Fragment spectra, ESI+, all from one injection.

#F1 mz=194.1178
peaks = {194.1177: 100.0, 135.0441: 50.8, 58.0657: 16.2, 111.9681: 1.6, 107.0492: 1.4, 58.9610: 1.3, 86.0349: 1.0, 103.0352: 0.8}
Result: Tentatively (4-carboxyphenyl)methyl-trimethylazanium, C[N+](C)(C)Cc1ccc(C(=O)O)cc1 (C11H16NO2, [M]+). Confidence 0.58. Elutes at 4.4 min.
Possible structures for C11H16NO2 [M]+ (probability): 0.58 (4-carboxyphenyl)methyl-trimethylazanium, C[N+](C)(C)Cc1ccc(C(=O)O)cc1; 0.06 (3-carboxyphenyl)methyl-trimethylazanium, C[N+](C)(C)Cc1cccc(C(=O)O)c1; 0.36 not listed
Peak assignments: m/z 194.1177 C11H16NO2+ (precursor); m/z 135.0441 C8H7O2+ (C3H9N lost); m/z 58.0657 C3H8N+

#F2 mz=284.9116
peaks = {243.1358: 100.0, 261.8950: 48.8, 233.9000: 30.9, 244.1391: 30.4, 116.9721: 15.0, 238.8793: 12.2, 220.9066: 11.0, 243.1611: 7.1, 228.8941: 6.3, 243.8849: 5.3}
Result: Likely inorganic or metal-containing ion. Confidence 0.80. Elutes at 5.2 min.

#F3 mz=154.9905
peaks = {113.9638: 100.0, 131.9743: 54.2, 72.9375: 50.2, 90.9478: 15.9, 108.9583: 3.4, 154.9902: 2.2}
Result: Likely inorganic or metal-containing ion. Confidence 0.80. Elutes at 2.5 min.

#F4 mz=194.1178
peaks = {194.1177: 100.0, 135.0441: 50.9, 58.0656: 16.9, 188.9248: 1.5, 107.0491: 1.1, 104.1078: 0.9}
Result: Tentatively (4-carboxyphenyl)methyl-trimethylazanium, C[N+](C)(C)Cc1ccc(C(=O)O)cc1 (C11H16NO2, [M]+). Confidence 0.58. Elutes at 1.3 min.
Possible structures for C11H16NO2 [M]+ (probability): 0.58 (4-carboxyphenyl)methyl-trimethylazanium, C[N+](C)(C)Cc1ccc(C(=O)O)cc1; 0.06 (3-carboxyphenyl)methyl-trimethylazanium, C[N+](C)(C)Cc1cccc(C(=O)O)c1; 0.36 not listed
Peak assignments: m/z 194.1177 C11H16NO2+ (precursor); m/z 135.0441 C8H7O2+ (C3H9N lost); m/z 58.0656 C3H8N+

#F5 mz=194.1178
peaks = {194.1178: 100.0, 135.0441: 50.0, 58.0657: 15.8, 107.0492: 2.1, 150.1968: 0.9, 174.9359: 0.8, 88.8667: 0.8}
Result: Tentatively (4-carboxyphenyl)methyl-trimethylazanium, C[N+](C)(C)Cc1ccc(C(=O)O)cc1 (C11H16NO2, [M]+). Confidence 0.58. Elutes at 1.8 min.
Possible structures for C11H16NO2 [M]+ (probability): 0.58 (4-carboxyphenyl)methyl-trimethylazanium, C[N+](C)(C)Cc1ccc(C(=O)O)cc1; 0.06 (3-carboxyphenyl)methyl-trimethylazanium, C[N+](C)(C)Cc1cccc(C(=O)O)c1; 0.36 not listed
Peak assignments: m/z 194.1178 C11H16NO2+ (precursor); m/z 135.0441 C8H7O2+ (C3H9N lost); m/z 107.0492 C7H7O+ (C4H9NO lost); m/z 58.0657 C3H8N+

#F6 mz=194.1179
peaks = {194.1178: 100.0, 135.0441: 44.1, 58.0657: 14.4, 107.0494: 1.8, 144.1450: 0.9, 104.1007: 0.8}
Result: Tentatively (4-carboxyphenyl)methyl-trimethylazanium, C[N+](C)(C)Cc1ccc(C(=O)O)cc1 (C11H16NO2, [M]+). Confidence 0.58. Elutes at 2.1 min.
Possible structures for C11H16NO2 [M]+ (probability): 0.58 (4-carboxyphenyl)methyl-trimethylazanium, C[N+](C)(C)Cc1ccc(C(=O)O)cc1; 0.06 (3-carboxyphenyl)methyl-trimethylazanium, C[N+](C)(C)Cc1cccc(C(=O)O)c1; 0.36 not listed
Peak assignments: m/z 194.1178 C11H16NO2+ (precursor); m/z 135.0441 C8H7O2+ (C3H9N lost); m/z 107.0494 C7H7O+ (C4H9NO lost); m/z 58.0657 C3H8N+

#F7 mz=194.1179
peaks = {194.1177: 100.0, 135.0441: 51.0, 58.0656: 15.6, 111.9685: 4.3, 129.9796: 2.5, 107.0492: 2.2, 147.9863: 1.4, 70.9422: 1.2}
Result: Tentatively (4-carboxyphenyl)methyl-trimethylazanium, C[N+](C)(C)Cc1ccc(C(=O)O)cc1 (C11H16NO2, [M]+). Confidence 0.58. Elutes at 5.4 min.
Possible structures for C11H16NO2 [M]+ (probability): 0.58 (4-carboxyphenyl)methyl-trimethylazanium, C[N+](C)(C)Cc1ccc(C(=O)O)cc1; 0.06 (3-carboxyphenyl)methyl-trimethylazanium, C[N+](C)(C)Cc1cccc(C(=O)O)c1; 0.36 not listed
Peak assignments: m/z 194.1177 C11H16NO2+ (precursor); m/z 135.0441 C8H7O2+ (C3H9N lost); m/z 107.0492 C7H7O+ (C4H9NO lost); m/z 58.0656 C3H8N+

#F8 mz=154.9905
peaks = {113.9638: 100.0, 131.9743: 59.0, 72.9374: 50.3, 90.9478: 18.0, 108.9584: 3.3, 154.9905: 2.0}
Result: Likely inorganic or metal-containing ion. Confidence 0.80. Elutes at 1.8 min.

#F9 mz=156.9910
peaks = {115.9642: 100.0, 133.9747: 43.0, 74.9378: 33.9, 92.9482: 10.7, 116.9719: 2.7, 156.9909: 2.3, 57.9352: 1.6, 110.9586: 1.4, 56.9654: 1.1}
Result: Likely inorganic or metal-containing ion. Confidence 0.80. Elutes at 5.4 min.

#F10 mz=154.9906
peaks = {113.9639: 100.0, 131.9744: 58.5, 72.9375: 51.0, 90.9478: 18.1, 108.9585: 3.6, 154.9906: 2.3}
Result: Likely inorganic or metal-containing ion. Confidence 0.80. Elutes at 3.6 min.

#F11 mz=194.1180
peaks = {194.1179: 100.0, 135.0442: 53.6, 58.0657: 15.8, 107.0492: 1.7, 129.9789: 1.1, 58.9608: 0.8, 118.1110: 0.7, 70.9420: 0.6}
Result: Tentatively (4-carboxyphenyl)methyl-trimethylazanium, C[N+](C)(C)Cc1ccc(C(=O)O)cc1 (C11H16NO2, [M]+). Confidence 0.58. Elutes at 3.6 min.
Possible structures for C11H16NO2 [M]+ (probability): 0.58 (4-carboxyphenyl)methyl-trimethylazanium, C[N+](C)(C)Cc1ccc(C(=O)O)cc1; 0.06 (3-carboxyphenyl)methyl-trimethylazanium, C[N+](C)(C)Cc1cccc(C(=O)O)c1; 0.36 not listed
Peak assignments: m/z 194.1179 C11H16NO2+ (precursor); m/z 135.0442 C8H7O2+ (C3H9N lost); m/z 58.0657 C3H8N+

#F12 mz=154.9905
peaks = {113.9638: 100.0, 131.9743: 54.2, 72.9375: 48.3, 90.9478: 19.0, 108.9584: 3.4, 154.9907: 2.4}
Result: Likely inorganic or metal-containing ion. Confidence 0.80. Elutes at 3.0 min.

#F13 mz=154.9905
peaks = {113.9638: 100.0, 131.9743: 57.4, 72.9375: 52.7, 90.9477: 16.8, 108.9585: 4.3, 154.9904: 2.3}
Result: Likely inorganic or metal-containing ion. Confidence 0.80. Elutes at 2.0 min.

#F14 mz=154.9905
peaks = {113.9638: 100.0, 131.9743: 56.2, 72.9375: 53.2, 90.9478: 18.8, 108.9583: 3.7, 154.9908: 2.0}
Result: Likely inorganic or metal-containing ion. Confidence 0.80. Elutes at 0.6 min.

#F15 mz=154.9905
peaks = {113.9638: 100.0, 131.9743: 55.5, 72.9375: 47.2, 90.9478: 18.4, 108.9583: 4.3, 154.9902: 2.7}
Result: Likely inorganic or metal-containing ion. Confidence 0.80. Elutes at 3.3 min.

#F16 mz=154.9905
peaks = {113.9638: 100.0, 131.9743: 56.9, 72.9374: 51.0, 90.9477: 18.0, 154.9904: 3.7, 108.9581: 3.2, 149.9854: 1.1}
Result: Likely inorganic or metal-containing ion. Confidence 0.80. Elutes at 4.9 min.

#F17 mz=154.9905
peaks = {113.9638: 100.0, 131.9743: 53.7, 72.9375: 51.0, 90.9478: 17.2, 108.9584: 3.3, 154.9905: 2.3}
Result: Likely inorganic or metal-containing ion. Confidence 0.80. Elutes at 2.8 min.

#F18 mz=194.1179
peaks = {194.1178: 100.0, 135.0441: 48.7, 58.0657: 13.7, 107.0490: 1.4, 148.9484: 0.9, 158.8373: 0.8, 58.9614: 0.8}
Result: Tentatively (4-carboxyphenyl)methyl-trimethylazanium, C[N+](C)(C)Cc1ccc(C(=O)O)cc1 (C11H16NO2, [M]+). Confidence 0.58. Elutes at 2.6 min.
Possible structures for C11H16NO2 [M]+ (probability): 0.58 (4-carboxyphenyl)methyl-trimethylazanium, C[N+](C)(C)Cc1ccc(C(=O)O)cc1; 0.06 (3-carboxyphenyl)methyl-trimethylazanium, C[N+](C)(C)Cc1cccc(C(=O)O)c1; 0.36 not listed
Peak assignments: m/z 194.1178 C11H16NO2+ (precursor); m/z 135.0441 C8H7O2+ (C3H9N lost); m/z 58.0657 C3H8N+

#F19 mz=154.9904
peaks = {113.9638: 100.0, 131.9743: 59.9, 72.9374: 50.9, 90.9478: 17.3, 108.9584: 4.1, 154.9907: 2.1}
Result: Likely inorganic or metal-containing ion. Confidence 0.80. Elutes at 1.1 min.

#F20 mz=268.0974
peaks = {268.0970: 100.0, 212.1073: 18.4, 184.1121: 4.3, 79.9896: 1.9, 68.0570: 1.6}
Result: Ion formula C16H14NO3+; adduct and structure open. Confidence 0.93. Elutes at 4.6 min.
Possible structures (probability): 0.30 Coumarin 343, O=C(O)c1cc2cc3c4c(c2oc1=O)CCCN4CCC3 as [M+H-H2O]+; 0.03 1-(4-methoxyphenyl)-4-phenylazetidine-2,3-dione, COc1ccc(N2C(=O)C(=O)C2c2ccccc2)cc1 as [M+H]+; 0.67 not listed
Peak assignments: m/z 268.0970 C16H14NO3+ (precursor); m/z 212.1073 C14H14NO+ (C2O2 lost); m/z 184.1121 C13H14N+ (C3O3 lost); m/z 79.9896 C4O2+•

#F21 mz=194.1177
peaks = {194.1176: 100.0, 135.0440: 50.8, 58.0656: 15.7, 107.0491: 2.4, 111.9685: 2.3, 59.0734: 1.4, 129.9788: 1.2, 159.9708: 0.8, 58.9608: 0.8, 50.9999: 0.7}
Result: Tentatively (4-carboxyphenyl)methyl-trimethylazanium, C[N+](C)(C)Cc1ccc(C(=O)O)cc1 (C11H16NO2, [M]+). Confidence 0.58. Elutes at 4.1 min.
Possible structures for C11H16NO2 [M]+ (probability): 0.58 (4-carboxyphenyl)methyl-trimethylazanium, C[N+](C)(C)Cc1ccc(C(=O)O)cc1; 0.06 (3-carboxyphenyl)methyl-trimethylazanium, C[N+](C)(C)Cc1cccc(C(=O)O)c1; 0.36 not listed
Peak assignments: m/z 194.1176 C11H16NO2+ (precursor); m/z 135.0440 C8H7O2+ (C3H9N lost); m/z 107.0491 C7H7O+ (C4H9NO lost); m/z 58.0656 C3H8N+

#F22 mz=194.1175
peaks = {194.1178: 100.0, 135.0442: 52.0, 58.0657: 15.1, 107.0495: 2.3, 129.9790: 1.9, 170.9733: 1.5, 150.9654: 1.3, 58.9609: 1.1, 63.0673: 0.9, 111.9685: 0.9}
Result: Tentatively (4-carboxyphenyl)methyl-trimethylazanium, C[N+](C)(C)Cc1ccc(C(=O)O)cc1 (C11H16NO2, [M]+). Confidence 0.58. Elutes at 3.8 min.
Possible structures for C11H16NO2 [M]+ (probability): 0.58 (4-carboxyphenyl)methyl-trimethylazanium, C[N+](C)(C)Cc1ccc(C(=O)O)cc1; 0.06 (3-carboxyphenyl)methyl-trimethylazanium, C[N+](C)(C)Cc1cccc(C(=O)O)c1; 0.36 not listed
Peak assignments: m/z 194.1178 C11H16NO2+ (precursor); m/z 135.0442 C8H7O2+ (C3H9N lost); m/z 107.0495 C7H7O+ (C4H9NO lost); m/z 58.0657 C3H8N+

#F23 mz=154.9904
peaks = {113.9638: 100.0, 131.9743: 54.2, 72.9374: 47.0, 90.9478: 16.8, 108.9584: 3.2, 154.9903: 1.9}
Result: Likely inorganic or metal-containing ion. Confidence 0.80. Elutes at 0.0 min.

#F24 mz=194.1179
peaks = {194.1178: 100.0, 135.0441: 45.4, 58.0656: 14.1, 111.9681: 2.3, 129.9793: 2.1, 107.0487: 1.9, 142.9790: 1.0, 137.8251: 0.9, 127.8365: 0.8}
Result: Tentatively (4-carboxyphenyl)methyl-trimethylazanium, C[N+](C)(C)Cc1ccc(C(=O)O)cc1 (C11H16NO2, [M]+). Confidence 0.58. Elutes at 4.9 min.
Possible structures for C11H16NO2 [M]+ (probability): 0.58 (4-carboxyphenyl)methyl-trimethylazanium, C[N+](C)(C)Cc1ccc(C(=O)O)cc1; 0.06 (3-carboxyphenyl)methyl-trimethylazanium, C[N+](C)(C)Cc1cccc(C(=O)O)c1; 0.36 not listed
Peak assignments: m/z 194.1178 C11H16NO2+ (precursor); m/z 135.0441 C8H7O2+ (C3H9N lost); m/z 107.0487 C7H7O+ (C4H9NO lost); m/z 58.0656 C3H8N+

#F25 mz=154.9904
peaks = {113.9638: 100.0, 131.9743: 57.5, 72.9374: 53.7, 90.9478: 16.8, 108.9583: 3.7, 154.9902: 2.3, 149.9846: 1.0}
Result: Likely inorganic or metal-containing ion. Confidence 0.80. Elutes at 4.1 min.

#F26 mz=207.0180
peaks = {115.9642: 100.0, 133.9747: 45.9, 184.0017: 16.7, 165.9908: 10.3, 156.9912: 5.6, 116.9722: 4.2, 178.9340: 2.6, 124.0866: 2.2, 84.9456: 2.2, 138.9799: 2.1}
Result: Likely inorganic or metal-containing ion. This scan alone may not settle the call. Confidence 0.71. Elutes at 5.0 min.

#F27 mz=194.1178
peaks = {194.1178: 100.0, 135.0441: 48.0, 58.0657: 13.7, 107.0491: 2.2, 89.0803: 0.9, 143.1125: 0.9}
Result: Tentatively (4-carboxyphenyl)methyl-trimethylazanium, C[N+](C)(C)Cc1ccc(C(=O)O)cc1 (C11H16NO2, [M]+). Confidence 0.58. Elutes at 0.5 min.
Possible structures for C11H16NO2 [M]+ (probability): 0.58 (4-carboxyphenyl)methyl-trimethylazanium, C[N+](C)(C)Cc1ccc(C(=O)O)cc1; 0.06 (3-carboxyphenyl)methyl-trimethylazanium, C[N+](C)(C)Cc1cccc(C(=O)O)c1; 0.36 not listed
Peak assignments: m/z 194.1178 C11H16NO2+ (precursor); m/z 135.0441 C8H7O2+ (C3H9N lost); m/z 107.0491 C7H7O+ (C4H9NO lost); m/z 58.0657 C3H8N+

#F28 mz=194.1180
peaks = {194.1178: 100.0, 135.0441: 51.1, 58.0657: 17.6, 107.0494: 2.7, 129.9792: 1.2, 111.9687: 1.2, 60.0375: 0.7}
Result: Tentatively (4-carboxyphenyl)methyl-trimethylazanium, C[N+](C)(C)Cc1ccc(C(=O)O)cc1 (C11H16NO2, [M]+). Confidence 0.58. Elutes at 3.1 min.
Possible structures for C11H16NO2 [M]+ (probability): 0.58 (4-carboxyphenyl)methyl-trimethylazanium, C[N+](C)(C)Cc1ccc(C(=O)O)cc1; 0.06 (3-carboxyphenyl)methyl-trimethylazanium, C[N+](C)(C)Cc1cccc(C(=O)O)c1; 0.36 not listed
Peak assignments: m/z 194.1178 C11H16NO2+ (precursor); m/z 135.0441 C8H7O2+ (C3H9N lost); m/z 107.0494 C7H7O+ (C4H9NO lost); m/z 58.0657 C3H8N+

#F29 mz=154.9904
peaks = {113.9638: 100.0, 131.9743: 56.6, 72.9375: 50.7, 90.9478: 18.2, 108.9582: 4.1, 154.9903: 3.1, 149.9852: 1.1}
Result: Likely inorganic or metal-containing ion. Confidence 0.80. Elutes at 4.4 min.

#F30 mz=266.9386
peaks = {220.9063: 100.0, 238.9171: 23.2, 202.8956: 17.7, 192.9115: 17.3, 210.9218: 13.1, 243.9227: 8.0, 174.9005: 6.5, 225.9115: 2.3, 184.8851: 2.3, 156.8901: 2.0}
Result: Likely inorganic or metal-containing ion. Confidence 0.80. Elutes at 5.3 min.

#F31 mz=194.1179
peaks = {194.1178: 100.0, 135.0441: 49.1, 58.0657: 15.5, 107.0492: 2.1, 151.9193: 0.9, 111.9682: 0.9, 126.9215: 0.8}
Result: Tentatively (4-carboxyphenyl)methyl-trimethylazanium, C[N+](C)(C)Cc1ccc(C(=O)O)cc1 (C11H16NO2, [M]+). Confidence 0.58. Elutes at 2.8 min.
Possible structures for C11H16NO2 [M]+ (probability): 0.58 (4-carboxyphenyl)methyl-trimethylazanium, C[N+](C)(C)Cc1ccc(C(=O)O)cc1; 0.06 (3-carboxyphenyl)methyl-trimethylazanium, C[N+](C)(C)Cc1cccc(C(=O)O)c1; 0.36 not listed
Peak assignments: m/z 194.1178 C11H16NO2+ (precursor); m/z 135.0441 C8H7O2+ (C3H9N lost); m/z 107.0492 C7H7O+ (C4H9NO lost); m/z 58.0657 C3H8N+

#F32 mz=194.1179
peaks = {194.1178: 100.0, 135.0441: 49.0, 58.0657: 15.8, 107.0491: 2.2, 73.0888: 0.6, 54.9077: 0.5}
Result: Tentatively (4-carboxyphenyl)methyl-trimethylazanium, C[N+](C)(C)Cc1ccc(C(=O)O)cc1 (C11H16NO2, [M]+). Confidence 0.58. Elutes at 0.3 min.
Possible structures for C11H16NO2 [M]+ (probability): 0.58 (4-carboxyphenyl)methyl-trimethylazanium, C[N+](C)(C)Cc1ccc(C(=O)O)cc1; 0.06 (3-carboxyphenyl)methyl-trimethylazanium, C[N+](C)(C)Cc1cccc(C(=O)O)c1; 0.36 not listed
Peak assignments: m/z 194.1178 C11H16NO2+ (precursor); m/z 135.0441 C8H7O2+ (C3H9N lost); m/z 107.0491 C7H7O+ (C4H9NO lost); m/z 58.0657 C3H8N+

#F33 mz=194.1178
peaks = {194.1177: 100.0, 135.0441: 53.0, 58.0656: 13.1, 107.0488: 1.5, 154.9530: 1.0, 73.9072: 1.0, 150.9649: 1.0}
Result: Tentatively (4-carboxyphenyl)methyl-trimethylazanium, C[N+](C)(C)Cc1ccc(C(=O)O)cc1 (C11H16NO2, [M]+). Confidence 0.58. Elutes at 1.1 min.
Possible structures for C11H16NO2 [M]+ (probability): 0.58 (4-carboxyphenyl)methyl-trimethylazanium, C[N+](C)(C)Cc1ccc(C(=O)O)cc1; 0.06 (3-carboxyphenyl)methyl-trimethylazanium, C[N+](C)(C)Cc1cccc(C(=O)O)c1; 0.36 not listed
Peak assignments: m/z 194.1177 C11H16NO2+ (precursor); m/z 135.0441 C8H7O2+ (C3H9N lost); m/z 58.0656 C3H8N+

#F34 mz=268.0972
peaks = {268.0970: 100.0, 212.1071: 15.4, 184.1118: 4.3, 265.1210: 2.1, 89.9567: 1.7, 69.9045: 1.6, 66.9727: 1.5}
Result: Best ion formula, uncertain: C16H14NO3+. Confidence 0.86. Elutes at 4.8 min.
Possible structures (probability): 0.30 Coumarin 343, O=C(O)c1cc2cc3c4c(c2oc1=O)CCCN4CCC3 as [M+H-H2O]+; 0.03 1-(4-methoxyphenyl)-4-phenylazetidine-2,3-dione, COc1ccc(N2C(=O)C(=O)C2c2ccccc2)cc1 as [M+H]+; 0.67 not listed
Peak assignments: m/z 268.0970 C16H14NO3+ (precursor); m/z 212.1071 C14H14NO+ (C2O2 lost); m/z 184.1118 C13H14N+ (C3O3 lost)

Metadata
Instrument: Q Exactive
Study design: Pilot metabolomics of people with rheumatoid arthritis on a diet intervention. Feces, blood plasma and blood serum were sampled before (day -14), at start (day 0) and after (day +14) the diet.
Run type: pooled QC
Data set: Pilot Data - Human Rheumatoid arthritis
Keywords: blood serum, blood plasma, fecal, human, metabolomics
